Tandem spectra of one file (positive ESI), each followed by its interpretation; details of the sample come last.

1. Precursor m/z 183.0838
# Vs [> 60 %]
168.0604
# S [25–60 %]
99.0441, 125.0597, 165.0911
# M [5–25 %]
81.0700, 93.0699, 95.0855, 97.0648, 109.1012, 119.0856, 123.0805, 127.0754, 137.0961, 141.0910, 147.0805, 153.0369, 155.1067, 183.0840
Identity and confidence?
Best ion formula, uncertain: C10H15OS+. Retention time: 3.1 min.
Fragment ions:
  81.0700 C6H9+
  93.0699 C7H9+ (C3H6OS lost)
  95.0855 C7H11+ (C3H4OS lost)
  97.0648 C6H9O+ (C4H6S lost)
  109.1012 C8H13+ (C2H2OS lost)
  119.0856 C9H11+ (CH4OS lost)
  123.0805 C8H11O+ (C2H4S lost)
  137.0961 C9H13O+ (CH2S lost)
  147.0805 C10H11O+ (H4S lost)
  153.0369 C8H9OS+ (C2H6 lost)
  168.0604 C9H12OS+•
  183.0840 C10H15OS+ precursor

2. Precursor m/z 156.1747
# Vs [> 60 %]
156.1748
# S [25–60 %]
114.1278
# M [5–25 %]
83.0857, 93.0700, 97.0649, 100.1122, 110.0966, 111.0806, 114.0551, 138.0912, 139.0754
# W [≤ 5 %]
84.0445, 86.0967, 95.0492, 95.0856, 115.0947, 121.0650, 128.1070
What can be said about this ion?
Composition C10H22N+; not identified further. Retention time: 3.2 min.

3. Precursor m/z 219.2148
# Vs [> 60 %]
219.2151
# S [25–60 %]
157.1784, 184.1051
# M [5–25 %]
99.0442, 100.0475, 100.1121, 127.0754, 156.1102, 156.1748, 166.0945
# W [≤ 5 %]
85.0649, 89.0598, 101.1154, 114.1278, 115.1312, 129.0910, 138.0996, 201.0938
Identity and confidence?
Best ion formula, uncertain: C12H28NO2+. What was isolated is the M+1 isotope of that ion. Retention time: 3.2 min.

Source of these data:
Source given for the study: environmental samples
MS platform: Q Exactive
Study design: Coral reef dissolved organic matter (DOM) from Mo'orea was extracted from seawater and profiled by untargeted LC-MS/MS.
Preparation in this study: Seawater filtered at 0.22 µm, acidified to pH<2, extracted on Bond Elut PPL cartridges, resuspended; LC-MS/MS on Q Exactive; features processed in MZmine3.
Material: seawater DOM (PPL extract)
Method: Q Exactive LC-MS/MS, PPL extract
Setting: coral reef, Mo'orea
Study: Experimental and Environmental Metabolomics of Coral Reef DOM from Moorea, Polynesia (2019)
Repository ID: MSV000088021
